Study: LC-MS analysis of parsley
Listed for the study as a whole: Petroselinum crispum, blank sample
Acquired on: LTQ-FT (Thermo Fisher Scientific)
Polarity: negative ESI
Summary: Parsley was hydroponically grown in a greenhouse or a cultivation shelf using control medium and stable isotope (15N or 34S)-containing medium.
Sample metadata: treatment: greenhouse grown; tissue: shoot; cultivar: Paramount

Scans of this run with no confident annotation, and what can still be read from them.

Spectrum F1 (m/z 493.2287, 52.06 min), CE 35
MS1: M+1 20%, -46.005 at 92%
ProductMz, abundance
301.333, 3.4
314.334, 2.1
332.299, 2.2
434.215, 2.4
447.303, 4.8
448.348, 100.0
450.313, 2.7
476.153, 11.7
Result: Ion formula probably C22H37O12-. This scan alone may not settle the call. Some main peaks are unassigned, so the spectrum may be mixed.

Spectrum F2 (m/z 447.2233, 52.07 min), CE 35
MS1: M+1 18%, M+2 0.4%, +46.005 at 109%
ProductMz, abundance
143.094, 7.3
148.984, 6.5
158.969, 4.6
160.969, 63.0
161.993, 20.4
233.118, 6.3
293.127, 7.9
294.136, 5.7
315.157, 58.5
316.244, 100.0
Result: Ion formula probably C21H35O10-. This scan alone may not settle the call. Some main peaks are unassigned, so the spectrum may be mixed.

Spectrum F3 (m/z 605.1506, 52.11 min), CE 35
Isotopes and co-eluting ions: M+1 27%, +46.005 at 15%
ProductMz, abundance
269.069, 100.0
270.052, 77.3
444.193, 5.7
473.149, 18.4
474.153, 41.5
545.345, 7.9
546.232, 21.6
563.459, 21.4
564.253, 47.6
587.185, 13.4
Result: Ion formula probably C28H29O15-. This scan alone may not settle the call.

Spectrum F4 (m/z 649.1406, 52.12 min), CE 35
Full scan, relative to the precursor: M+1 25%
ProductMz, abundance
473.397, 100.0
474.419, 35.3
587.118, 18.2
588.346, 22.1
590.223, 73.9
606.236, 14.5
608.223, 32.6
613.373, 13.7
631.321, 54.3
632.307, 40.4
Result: Ion formula probably C29H29O17-. Some main peaks are unassigned, so the spectrum may be mixed.

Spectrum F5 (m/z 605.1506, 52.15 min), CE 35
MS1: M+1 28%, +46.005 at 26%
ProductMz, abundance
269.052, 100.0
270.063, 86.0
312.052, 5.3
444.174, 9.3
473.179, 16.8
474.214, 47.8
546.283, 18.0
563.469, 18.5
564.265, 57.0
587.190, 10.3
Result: Ion formula probably C28H29O15-. This scan alone may not settle the call. Some main peaks are unassigned, so the spectrum may be mixed.

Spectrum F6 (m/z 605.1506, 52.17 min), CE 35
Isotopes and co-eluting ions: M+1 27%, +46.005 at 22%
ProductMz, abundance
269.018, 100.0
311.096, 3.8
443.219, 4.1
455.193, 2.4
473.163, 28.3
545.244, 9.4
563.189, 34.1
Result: Ion formula probably C28H29O15-. Another ion of the same compound would help confirm this. Some main peaks are unassigned, so the spectrum may be mixed.

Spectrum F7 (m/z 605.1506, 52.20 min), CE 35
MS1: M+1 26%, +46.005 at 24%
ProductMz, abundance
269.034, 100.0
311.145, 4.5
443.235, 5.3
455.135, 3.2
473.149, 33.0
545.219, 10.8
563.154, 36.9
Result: Ion formula probably C28H29O15-. Another ion of the same compound would help confirm this. Some main peaks are unassigned, so the spectrum may be mixed.

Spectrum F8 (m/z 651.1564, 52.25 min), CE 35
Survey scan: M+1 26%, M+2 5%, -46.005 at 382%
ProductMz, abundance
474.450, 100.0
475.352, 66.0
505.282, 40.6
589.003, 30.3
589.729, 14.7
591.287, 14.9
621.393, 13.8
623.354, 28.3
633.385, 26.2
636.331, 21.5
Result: Ion formula probably C29H31O17-. Some main peaks are unassigned, so the spectrum may be mixed.

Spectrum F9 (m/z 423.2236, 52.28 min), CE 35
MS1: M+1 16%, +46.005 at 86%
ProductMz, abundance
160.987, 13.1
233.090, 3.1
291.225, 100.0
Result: Ion formula C19H35O10-; adduct and structure open. This scan alone may not settle the call. Some main peaks are unassigned, so the spectrum may be mixed.

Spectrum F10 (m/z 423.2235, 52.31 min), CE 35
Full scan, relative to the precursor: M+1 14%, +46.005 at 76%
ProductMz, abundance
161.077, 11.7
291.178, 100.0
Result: Ion formula C19H35O10-; adduct and structure open. This scan alone may not settle the call. Some main peaks are unassigned, so the spectrum may be mixed.

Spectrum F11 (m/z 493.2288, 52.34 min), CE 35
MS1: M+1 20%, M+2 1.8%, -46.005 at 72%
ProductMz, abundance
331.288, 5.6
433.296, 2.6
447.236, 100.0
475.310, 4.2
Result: Ion formula probably C22H37O12-. This scan alone may not settle the call. Some main peaks are unassigned, so the spectrum may be mixed.

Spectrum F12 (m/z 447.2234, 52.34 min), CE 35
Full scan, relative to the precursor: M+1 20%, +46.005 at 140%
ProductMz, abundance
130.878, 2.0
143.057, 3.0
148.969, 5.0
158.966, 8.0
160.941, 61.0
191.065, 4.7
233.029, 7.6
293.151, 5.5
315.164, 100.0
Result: Ion formula probably C21H35O10-. This scan alone may not settle the call.

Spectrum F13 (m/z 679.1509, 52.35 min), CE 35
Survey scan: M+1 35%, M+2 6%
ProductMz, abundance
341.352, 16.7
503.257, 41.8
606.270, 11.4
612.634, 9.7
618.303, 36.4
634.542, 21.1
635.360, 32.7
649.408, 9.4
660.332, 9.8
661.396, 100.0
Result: Ion formula probably C30H31O18-. Some main peaks are unassigned, so the spectrum may be mixed.

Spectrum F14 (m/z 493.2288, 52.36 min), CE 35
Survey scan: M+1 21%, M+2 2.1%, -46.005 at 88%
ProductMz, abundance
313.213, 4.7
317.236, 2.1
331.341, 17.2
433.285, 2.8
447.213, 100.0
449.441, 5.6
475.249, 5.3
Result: Ion formula probably C22H37O12-. This scan alone may not settle the call. Some main peaks are unassigned, so the spectrum may be mixed.

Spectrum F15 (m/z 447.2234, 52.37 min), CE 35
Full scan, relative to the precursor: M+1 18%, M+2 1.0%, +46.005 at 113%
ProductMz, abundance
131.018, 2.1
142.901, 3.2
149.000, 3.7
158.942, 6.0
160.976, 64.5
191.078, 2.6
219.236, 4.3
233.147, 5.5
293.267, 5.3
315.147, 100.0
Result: Ion formula probably C21H35O10-. This scan alone may not settle the call.

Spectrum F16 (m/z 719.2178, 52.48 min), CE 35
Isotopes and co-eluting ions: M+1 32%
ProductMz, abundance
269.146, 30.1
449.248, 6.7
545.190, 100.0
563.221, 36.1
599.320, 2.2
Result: Ranked ion formulas (unconfirmed): C28H40N4O16P- (score 0.19, explains 91%). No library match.

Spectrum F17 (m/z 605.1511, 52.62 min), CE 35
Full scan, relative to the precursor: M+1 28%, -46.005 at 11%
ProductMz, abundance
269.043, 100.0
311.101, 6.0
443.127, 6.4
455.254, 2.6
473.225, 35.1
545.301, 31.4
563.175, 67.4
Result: Ion formula probably C28H29O15-. This scan alone may not settle the call. Some main peaks are unassigned, so the spectrum may be mixed.

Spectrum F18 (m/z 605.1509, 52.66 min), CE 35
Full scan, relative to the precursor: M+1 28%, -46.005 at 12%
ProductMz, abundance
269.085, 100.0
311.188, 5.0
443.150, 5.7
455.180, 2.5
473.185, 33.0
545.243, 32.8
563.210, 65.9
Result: Ion formula probably C28H29O15-. This scan alone may not settle the call.

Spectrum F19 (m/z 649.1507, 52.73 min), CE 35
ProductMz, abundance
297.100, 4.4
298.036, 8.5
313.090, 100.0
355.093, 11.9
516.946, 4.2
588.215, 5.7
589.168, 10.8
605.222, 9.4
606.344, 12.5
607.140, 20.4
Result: Ranked ion formulas (unconfirmed): C28H29N2O16- (score 0.19, explains 65%). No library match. The spectrum may be mixed.

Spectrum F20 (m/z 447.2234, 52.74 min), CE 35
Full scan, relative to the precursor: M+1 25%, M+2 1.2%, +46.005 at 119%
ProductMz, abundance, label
131.054, 5.9, 
142.968, 9.8, 
148.942, 27.5, 
161.059, 21.0, 
178.883, 14.3, 
190.995, 15.3, 
232.926, 7.9, 
293.115, 10.6, 
315.124, 100.0, C18H19O5-
339.068, 8.5, 
Result: Ion formula probably C21H35O10-. This scan alone may not settle the call. Estimated probability 0.76.
Ranked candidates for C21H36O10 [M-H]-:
- CC1(C)C2CCC1(C)C(OC1OC(COC3OCC(O)(CO)C3O)C(O)C(O)C1O)C2 0.07
- CC1(C)C2CCC(COC3OC(COC4OCC(O)(CO)C4O)C(O)C(O)C3O)C1C2 0.06
- not listed 0.87

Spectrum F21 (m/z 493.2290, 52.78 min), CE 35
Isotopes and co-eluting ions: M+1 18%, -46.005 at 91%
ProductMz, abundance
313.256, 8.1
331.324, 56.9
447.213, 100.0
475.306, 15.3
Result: Ion formula probably C22H37O12-. This scan alone may not settle the call. Some main peaks are unassigned, so the spectrum may be mixed.

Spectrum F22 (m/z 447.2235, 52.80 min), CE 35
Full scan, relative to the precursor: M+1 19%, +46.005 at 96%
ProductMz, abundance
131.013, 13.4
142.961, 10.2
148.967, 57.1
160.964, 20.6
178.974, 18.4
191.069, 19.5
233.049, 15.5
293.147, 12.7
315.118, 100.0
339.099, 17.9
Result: Ion formula probably C21H35O10-. This scan alone may not settle the call. Some main peaks are unassigned, so the spectrum may be mixed.

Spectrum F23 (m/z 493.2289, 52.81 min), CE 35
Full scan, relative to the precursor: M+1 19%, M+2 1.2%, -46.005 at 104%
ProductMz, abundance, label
331.374, 67.4, 
447.225, 100.0, C21H35O10- (CH2O2 lost)
475.390, 13.6, 
Result: Ion formula probably C22H37O12-. Estimated probability 0.89.

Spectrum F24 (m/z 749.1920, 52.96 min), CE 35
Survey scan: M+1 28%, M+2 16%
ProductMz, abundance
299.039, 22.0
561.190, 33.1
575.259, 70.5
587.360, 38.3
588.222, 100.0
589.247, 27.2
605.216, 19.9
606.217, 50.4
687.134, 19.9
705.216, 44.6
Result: Ranked ion formulas (unconfirmed): C25H42N4O18PS- (score 0.36, explains 78%). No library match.

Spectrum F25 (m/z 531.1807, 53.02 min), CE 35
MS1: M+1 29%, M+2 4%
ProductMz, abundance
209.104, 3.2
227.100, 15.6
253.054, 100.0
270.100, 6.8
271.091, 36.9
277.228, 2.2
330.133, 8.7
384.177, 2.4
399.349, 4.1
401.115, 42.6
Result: Ranked ion formulas (unconfirmed): C26H31N2O8S- (score 0.60, explains 90%). Top candidate: [M-H]- of C26H32N2O8S. Under C26H31N2O8S-: peaks explained: 401.115 C23H17N2O5-, 330.133 C22H20NS-, 271.091 C15H15N2OS-, 270.100 C12H16NO6-, 253.054 C12H13O4S-. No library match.

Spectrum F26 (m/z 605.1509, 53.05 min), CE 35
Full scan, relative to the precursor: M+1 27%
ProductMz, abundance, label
269.102, 100.0, C13H17O6-
311.125, 5.2, 
443.161, 5.2, 
455.180, 3.0, 
473.228, 30.0, 
545.249, 30.4, 
563.139, 66.3, C26H27O14- (C2H2O lost)
Result: Ion formula probably C28H29O15-. Estimated probability 0.57.

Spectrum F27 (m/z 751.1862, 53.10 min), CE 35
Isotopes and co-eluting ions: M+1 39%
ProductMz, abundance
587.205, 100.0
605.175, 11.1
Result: Ion formula C37H35O17-; adduct and structure open. This scan alone may not settle the call. Some main peaks are unassigned, so the spectrum may be mixed.

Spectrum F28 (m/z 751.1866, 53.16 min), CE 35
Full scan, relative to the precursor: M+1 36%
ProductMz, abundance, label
587.172, 100.0, C36H27O8-
605.247, 10.9, 
Result: Ion formula probably C37H35O17-. This scan alone may not settle the call. Estimated probability 0.89.

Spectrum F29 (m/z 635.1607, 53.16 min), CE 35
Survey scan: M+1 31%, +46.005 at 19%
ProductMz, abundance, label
284.191, 20.4, 
299.070, 100.0, C20H11O3-
341.164, 5.8, 
473.127, 2.5, 
503.020, 2.1, 
575.232, 7.3, 
593.263, 15.0, 
617.354, 6.4, 
Result: Ion formula probably C29H31O16-. Estimated probability 0.78.
Ranked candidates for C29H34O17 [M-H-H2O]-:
- Monoxerutin, CC1OC(OCC2OC(Oc3c(-c4ccc(O)c(O)c4)oc4cc(OCCO)cc(O)c4c3=O)C(O)C(O)C2O)C(O)C(O)C1O 0.13
- not listed 0.87

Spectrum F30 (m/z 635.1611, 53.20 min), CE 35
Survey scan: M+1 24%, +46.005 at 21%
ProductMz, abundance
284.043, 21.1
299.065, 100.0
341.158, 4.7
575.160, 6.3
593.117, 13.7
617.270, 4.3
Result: Ion formula probably C29H31O16-. This scan alone may not settle the call. Some main peaks are unassigned, so the spectrum may be mixed.

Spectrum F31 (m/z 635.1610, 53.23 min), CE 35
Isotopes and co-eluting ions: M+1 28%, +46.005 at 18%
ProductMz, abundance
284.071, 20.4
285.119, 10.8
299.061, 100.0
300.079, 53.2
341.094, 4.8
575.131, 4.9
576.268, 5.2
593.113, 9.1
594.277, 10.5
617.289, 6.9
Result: Ion formula probably C29H31O16-.

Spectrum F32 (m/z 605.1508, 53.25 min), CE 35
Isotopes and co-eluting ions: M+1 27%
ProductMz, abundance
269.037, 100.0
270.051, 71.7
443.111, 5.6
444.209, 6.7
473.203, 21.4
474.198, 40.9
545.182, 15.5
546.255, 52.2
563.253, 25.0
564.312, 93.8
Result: Ion formula probably C28H29O15-. This scan alone may not settle the call. Some main peaks are unassigned, so the spectrum may be mixed.

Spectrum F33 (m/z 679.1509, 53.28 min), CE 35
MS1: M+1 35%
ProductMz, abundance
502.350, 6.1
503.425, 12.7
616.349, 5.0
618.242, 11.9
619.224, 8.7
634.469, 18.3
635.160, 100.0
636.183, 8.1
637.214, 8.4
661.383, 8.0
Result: Mass differences fit CO2 to 635.160. Ranked ion formulas (unconfirmed): C30H31O18- (score 0.25, explains 19%). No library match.

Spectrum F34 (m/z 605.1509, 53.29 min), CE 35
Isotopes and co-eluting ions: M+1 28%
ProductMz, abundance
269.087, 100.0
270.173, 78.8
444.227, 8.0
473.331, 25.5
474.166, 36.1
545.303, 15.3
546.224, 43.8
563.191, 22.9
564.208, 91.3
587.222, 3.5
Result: Ion formula probably C28H29O15-. Some main peaks are unassigned, so the spectrum may be mixed.
